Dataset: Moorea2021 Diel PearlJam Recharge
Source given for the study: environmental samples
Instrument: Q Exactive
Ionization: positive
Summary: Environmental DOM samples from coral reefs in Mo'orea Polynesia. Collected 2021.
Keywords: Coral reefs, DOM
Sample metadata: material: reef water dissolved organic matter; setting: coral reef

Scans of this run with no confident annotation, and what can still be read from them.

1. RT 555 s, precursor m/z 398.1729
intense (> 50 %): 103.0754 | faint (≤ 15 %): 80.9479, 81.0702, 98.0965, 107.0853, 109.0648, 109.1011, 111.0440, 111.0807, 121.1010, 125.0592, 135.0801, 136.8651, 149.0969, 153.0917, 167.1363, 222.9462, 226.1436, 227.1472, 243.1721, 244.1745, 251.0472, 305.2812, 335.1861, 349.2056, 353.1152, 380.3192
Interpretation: Formula candidates: C19H29NO6P+ 0.21. Losses from the precursor: C2H7N to 353.1152. Fragments with one fitting formula: 103.0754 C5H11O2+.

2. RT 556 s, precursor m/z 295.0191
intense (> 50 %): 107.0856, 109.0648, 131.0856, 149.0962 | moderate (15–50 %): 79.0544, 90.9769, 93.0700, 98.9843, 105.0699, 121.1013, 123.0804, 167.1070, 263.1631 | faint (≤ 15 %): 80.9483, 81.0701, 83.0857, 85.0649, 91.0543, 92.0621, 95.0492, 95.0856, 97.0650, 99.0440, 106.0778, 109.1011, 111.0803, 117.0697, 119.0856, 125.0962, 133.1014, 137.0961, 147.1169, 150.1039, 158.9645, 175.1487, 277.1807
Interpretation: Fragments with one fitting formula: 93.0700 C7H9+, 91.0543 C7H7+, 85.0649 C5H9O+, 83.0857 C6H11+, 81.0701 C6H9+, 79.0544 C6H7+.

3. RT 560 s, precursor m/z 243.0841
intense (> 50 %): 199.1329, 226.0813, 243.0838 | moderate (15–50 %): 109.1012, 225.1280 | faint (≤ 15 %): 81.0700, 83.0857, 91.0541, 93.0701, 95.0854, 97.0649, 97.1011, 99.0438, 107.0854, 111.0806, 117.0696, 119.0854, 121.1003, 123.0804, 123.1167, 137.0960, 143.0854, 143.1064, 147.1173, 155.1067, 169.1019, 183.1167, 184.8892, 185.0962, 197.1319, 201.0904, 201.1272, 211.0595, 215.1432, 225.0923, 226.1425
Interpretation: Ion formula C15H15OS+; adduct and structure open. This scan alone may not settle the call.

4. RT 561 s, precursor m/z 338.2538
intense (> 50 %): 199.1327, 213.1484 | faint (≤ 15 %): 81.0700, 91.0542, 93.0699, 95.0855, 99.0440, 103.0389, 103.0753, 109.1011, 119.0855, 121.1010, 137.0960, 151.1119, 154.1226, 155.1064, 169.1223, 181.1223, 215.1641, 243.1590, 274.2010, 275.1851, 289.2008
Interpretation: Likely formula C16H32O6 ([M+NH4]+, ion C16H36NO6+). Some main peaks are unassigned, so the spectrum may be mixed.

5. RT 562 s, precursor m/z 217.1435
intense (> 50 %): 97.1013 [C7H13+ (loss of C4H8O4)], 125.0962 [C8H13O+ (loss of C3H8O3)], 203.1278 [C10H19O4+ (loss of CH2)] | moderate (15–50 %): 83.0857 [C6H11+ (loss of C5H10O4)], 107.0856 [C8H11+ (loss of C3H10O4)], 111.0441 [C6H7O2+ (loss of C5H14O2)], 135.0805 [C9H11O+ (loss of C2H10O3)], 153.0910 [C9H13O2+ (loss of C2H8O2)] | faint (≤ 15 %): 77.0058, 79.0545 [C6H7+ (loss of C5H14O4)], 80.9481, 81.0701 [C6H9+ (loss of C5H12O4)], 83.0493 [C5H7O+ (loss of C6H14O3)], 90.9769, 91.0213, 91.0542, 93.0700 [C7H9+ (loss of C4H12O4)], 101.0598 [C5H9O2+ (loss of C6H12O2)], 109.1009, 111.0805, 117.0697, 129.0546 [C6H9O3+ (loss of C5H12O)], 129.0911 [C7H13O2+ (loss of C4H8O2)], 143.1067, 147.0651, 155.0704 [C8H11O3+ (loss of C3H10O)], 157.0861 [C8H13O3+ (loss of C3H8O)], 157.1012, 157.1223 [C9H17O2+ (loss of C2H4O2)], 167.1067, 171.1020 [C9H15O3+ (loss of C2H6O)], 171.1174, 173.0809 [C8H13O4+ (loss of C3H8)], 175.0966, 185.1171 [C10H17O3+ (loss of CH4O)], 199.1120
Interpretation: Likely Dimethyl azelate, COC(=O)CCCCCCCC(=O)OC (C11H20O4, [M+H]+). Likely class: Fatty Acyls.
Structure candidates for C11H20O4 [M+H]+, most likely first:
  0.70 Dimethyl azelate, COC(=O)CCCCCCCC(=O)OC
  0.04 10-Methoxy-10-oxodecanoic acid, COC(=O)CCCCCCCCC(=O)O
  0.26 other

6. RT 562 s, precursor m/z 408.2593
intense (> 50 %): 117.0547 [C5H9O3+], 315.1804 [C16H27O6+ (loss of C3H11NO2)] | moderate (15–50 %): 271.1541 | faint (≤ 15 %): 87.0442 [C4H7O2+], 95.0857, 103.0754, 109.1013 [C8H13+], 119.0855, 137.0960, 155.1069, 173.1174 [C9H17O3+], 181.1225, 199.1329 [C11H19O3+]
Interpretation: Likely formula C19H34O8 ([M+NH4]+, ion C19H38NO8+).

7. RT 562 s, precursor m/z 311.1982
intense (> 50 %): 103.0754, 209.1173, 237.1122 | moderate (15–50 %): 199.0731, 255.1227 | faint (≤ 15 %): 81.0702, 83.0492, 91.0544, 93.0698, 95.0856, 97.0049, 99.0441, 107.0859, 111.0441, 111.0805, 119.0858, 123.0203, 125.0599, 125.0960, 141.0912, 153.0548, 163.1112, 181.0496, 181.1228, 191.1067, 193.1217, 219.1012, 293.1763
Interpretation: Fragments with one fitting formula: 153.0548 C8H9O3+, 103.0754 C5H11O2+.

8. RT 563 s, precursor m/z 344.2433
intense (> 50 %): 117.0546 [C5H9O3+] | faint (≤ 15 %): 81.0700, 83.0855, 95.0855, 98.9842, 101.0597, 107.0856, 109.1013, 121.1010, 129.0545, 133.1012, 170.1175, 174.9922, 175.1480, 183.1014, 191.1070, 200.1640, 209.1174, 210.1853 [C13H24NO+ (loss of C5H10O4)], 227.1279 [C12H19O4+ (loss of C6H15NO)], 228.1962, 241.2352, 251.0001, 327.2178
Interpretation: Best ion formula, uncertain: C18H34NO5+.

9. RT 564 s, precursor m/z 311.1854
intense (> 50 %): 103.0754 [C5H11O2+], 199.0731 | moderate (15–50 %): 209.1173 [C12H17O3+ (loss of C5H10O2)], 237.1119 [C13H17O4+ (loss of C4H10O)] | faint (≤ 15 %): 83.0856, 85.0650, 93.0699, 95.0854, 97.0654, 99.0442, 107.0855, 109.0649, 109.1012, 111.0805, 121.1014, 123.0207, 123.0806, 131.0852, 133.1012, 135.1174, 139.0751, 149.0961, 151.0758, 153.0547, 177.1275, 191.1067, 191.1430, 193.1208, 233.1535 [C15H21O2+ (loss of C2H6O3)], 255.1228 [C13H19O5+ (loss of C4H8)], 275.1640, 275.1989, 276.2050, 293.1741, 293.2114, 311.1867 [C17H27O5+ (precursor)]
Interpretation: Likely formula C17H26O5 ([M+H]+, ion C17H27O5+). This scan alone may not settle the call.

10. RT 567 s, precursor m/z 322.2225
intense (> 50 %): 187.0966 | moderate (15–50 %): 89.0597 [C4H9O2+], 111.0441 [C6H7O2+], 115.0754 [C6H11O2+], 143.0702 [C7H11O3+ (loss of C8H21NO3)], 145.1226 [C8H17O2+ (loss of C7H15NO4)], 155.0703 [C8H11O3+ (loss of C7H21NO3)], 161.0811 [C7H13O4+ (loss of C8H19NO2)], 199.1693 [C12H23O2+ (loss of C3H9NO4)], 229.1439 [C12H21O4+ (loss of C3H11NO2)] | faint (≤ 15 %): 81.0703, 83.0492 [C5H7O+], 83.0860, 85.0651, 91.0542, 95.0855, 97.0651, 99.0442, 99.0804 [C6H11O+], 101.0960, 107.0705 [C4H11O3+], 107.0855 [C8H11+], 109.1010, 113.0599, 117.0546 [C5H9O3+], 125.0960 [C8H13O+ (loss of C7H19NO5)], 129.0549 [C6H9O3+ (loss of C9H23NO3)], 163.1329 [C8H19O3+ (loss of C7H13NO3)], 177.0898, 217.1073, 255.1598 [C14H23O4+ (loss of CH9NO2)], 259.1689, 273.1714, 287.1642, 287.1997, 305.1747
Interpretation: Likely formula C15H28O6 ([M+NH4]+, ion C15H32NO6+).

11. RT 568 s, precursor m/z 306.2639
intense (> 50 %): 145.1225 [C8H17O2+ (loss of C8H19NO2)] | moderate (15–50 %): 125.0959 [C8H13O+ (loss of C8H23NO3)], 203.1277, 289.1815 | faint (≤ 15 %): 81.0699 [C6H9+], 83.0856 [C6H11+], 85.0651 [C5H9O+], 89.0601, 93.0702 [C7H9+], 95.0857 [C7H11+], 97.1014 [C7H13+], 107.0856 [C8H11+ (loss of C8H25NO4)], 109.1011 [C8H13+ (loss of C8H23NO4)], 115.0388 [C5H7O3+ (loss of C11H29NO)], 129.0905, 135.0804 [C9H11O+ (loss of C7H25NO3)], 153.0907 [C9H13O2+ (loss of C7H23NO2)], 171.1178, 173.0964, 199.1329, 213.1481, 228.1835, 229.1227, 229.1573, 261.1499, 261.1849, 271.1691, 288.2026, 288.2689, 289.2373 [C16H33O4+ (loss of NH3)]
Interpretation: Best ion formula, uncertain: C16H36NO4+. This scan alone may not settle the call.

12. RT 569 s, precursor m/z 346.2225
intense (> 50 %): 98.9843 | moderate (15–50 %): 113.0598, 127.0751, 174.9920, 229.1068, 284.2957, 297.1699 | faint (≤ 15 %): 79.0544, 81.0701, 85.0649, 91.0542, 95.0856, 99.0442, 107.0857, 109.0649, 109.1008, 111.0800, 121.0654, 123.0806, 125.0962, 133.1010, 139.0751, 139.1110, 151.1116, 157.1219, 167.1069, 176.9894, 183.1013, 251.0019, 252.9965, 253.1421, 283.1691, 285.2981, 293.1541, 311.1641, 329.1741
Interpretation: Ion formula C17H32NO6+; adduct and structure open. This scan alone may not settle the call.

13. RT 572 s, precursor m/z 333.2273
intense (> 50 %): 98.9843, 215.1277 [C11H19O4+ (loss of C6H14O2)] | moderate (15–50 %): 176.9894, 259.1550 [C13H23O5+ (loss of C4H10O)] | faint (≤ 15 %): 81.0699 [C6H9+], 83.0856 [C6H11+], 85.0650 [C5H9O+], 93.0701 [C7H9+], 95.0856 [C7H11+], 97.1011 [C7H13+], 99.0443 [C5H7O2+], 100.9885, 107.0857 [C8H11+], 109.0650 [C7H9O+], 109.1012 [C8H13+], 119.0859 [C9H11+], 121.1012 [C9H13+], 123.0801 [C8H11O+], 125.0962 [C8H13O+], 129.0907 [C7H13O2+], 131.0853 [C10H11+], 133.1010 [C10H13+], 135.0807 [C9H11O+ (loss of C8H22O5)], 145.1013 [C11H13+ (loss of C6H20O6)], 149.0960 [C10H13O+ (loss of C7H20O5)], 161.0964 [C11H13O+ (loss of C6H20O5)], 163.1481 [C12H19+ (loss of C5H14O6)], 173.1327 [C13H17+ (loss of C4H16O6)], 199.1326 [C11H19O3+ (loss of C6H14O3)], 259.1303, 259.1910 [C14H27O4+ (loss of C3H6O2)], 275.1639, 287.2023, 297.1868, 315.1618, 315.1955
Interpretation: Likely formula C17H32O6 ([M+H]+, ion C17H33O6+).

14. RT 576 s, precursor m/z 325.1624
intense (> 50 %): 325.1627 [C15H26NaO6+ (precursor)] | faint (≤ 15 %): 81.0699 [C6H9+], 83.0858 [C6H11+], 85.0649 [C5H9O+], 89.0599 [C4H9O2+], 93.0700 [C7H9+], 95.0856 [C7H11+], 99.0441 [C5H7O2+], 105.0336 [C7H5O+], 107.0855 [C8H11+], 109.0646 [C7H9O+], 109.1011 [C8H13+], 111.0807 [C7H11O+], 115.0755 [C6H11O2+], 119.0858 [C9H11+], 121.1011 [C9H13+], 125.0965 [C8H13O+], 133.1012 [C10H13+ (loss of C5H13NaO6)], 145.1013 [C11H13+ (loss of C4H13NaO6)], 147.1166 [C11H15+ (loss of C4H11NaO6)], 149.0963 [C10H13O+ (loss of C5H13NaO5)], 151.0756 [C9H11O2+ (loss of C6H15NaO4)], 151.1122 [C10H15O+ (loss of C5H11NaO5)], 167.1069 [C10H15O2+ (loss of C5H11NaO4)], 169.0866 [C9H13O3+ (loss of C6H13NaO3)], 171.1168 [C13H15+ (loss of C2H11NaO6)], 173.0969 [C12H13O+ (loss of C3H13NaO5)], 196.1258, 207.1378 [C13H19O2+ (loss of C2H7NaO4)], 225.1481 [C13H21O3+ (loss of C2H5NaO3)], 233.1526, 244.1050, 265.1802, 275.1645, 293.1168, 293.1745
Interpretation: Best ion formula, uncertain: C15H26NaO6+. This ion alone may not settle the call.

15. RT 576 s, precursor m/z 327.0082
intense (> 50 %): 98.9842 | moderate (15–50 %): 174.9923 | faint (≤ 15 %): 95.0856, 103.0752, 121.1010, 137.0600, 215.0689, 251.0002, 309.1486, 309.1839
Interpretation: Best ion formula, uncertain: C9H19Cl3O4P+.
Structure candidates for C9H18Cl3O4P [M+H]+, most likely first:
  0.38 Tris(2-chloropropyl) phosphate, CC(Cl)COP(=O)(OCC(C)Cl)OCC(C)Cl
  0.17 Tris(1-chloro-2-propyl)phosphate, CC(CCl)OP(=O)(OC(C)CCl)OC(C)CCl
  0.06 bis(1-chloropropan-2-yl) 2-chloropropyl phosphate, CC(Cl)COP(=O)(OC(C)CCl)OC(C)CCl
  0.04 1-chloropropan-2-yl bis(2-chloropropyl) phosphate, CC(Cl)COP(=O)(OCC(C)Cl)OC(C)CCl
  0.04 Tris(3-chloropropyl) phosphate, O=P(OCCCCl)(OCCCCl)OCCCCl
  0.31 other

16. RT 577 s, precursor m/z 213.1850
intense (> 50 %): 95.0856 [C7H11+ (loss of C6H14O2)], 213.1849 [C13H25O2+ (precursor)] | moderate (15–50 %): 81.0701 [C6H9+ (loss of C7H16O2)], 93.0702 [C7H9+ (loss of C6H16O2)], 107.0857 [C8H11+ (loss of C5H14O2)], 109.1014 [C8H13+ (loss of C5H12O2)], 121.1013, 135.1169 [C10H15+ (loss of C3H10O2)], 177.1638 [C13H21+ (loss of 2 H2O)] | faint (≤ 15 %): 79.0544 [C6H7+ (loss of C7H18O2)], 82.9181, 83.0858 [C6H11+ (loss of C7H14O2)], 85.0650 [C5H9O+ (loss of C8H16O)], 88.0758, 97.1012 [C7H13+ (loss of C6H12O2)], 99.0441 [C5H7O2+ (loss of C8H18)], 99.0803 [C6H11O+ (loss of C7H14O)], 111.0809 [C7H11O+ (loss of C6H14O)], 113.0959 [C7H13O+ (loss of C6H12O)], 123.1166 [C9H15+ (loss of C4H10O2)], 125.0963 [C8H13O+ (loss of C5H12O)], 137.1325 [C10H17+ (loss of C3H8O2)], 139.1121 [C9H15O+ (loss of C4H10O)], 142.1224, 149.1322 [C11H17+ (loss of C2H8O2)], 151.1480 [C11H19+ (loss of C2H6O2)], 153.1275 [C10H17O+ (loss of C3H8O)], 163.1145, 169.1011, 171.1168, 172.1700, 177.1277, 185.0962, 195.1169, 195.1347, 195.1740 [C13H23O+ (loss of H2O)]
Interpretation: Likely formula C13H24O2 ([M+H]+, ion C13H25O2+).
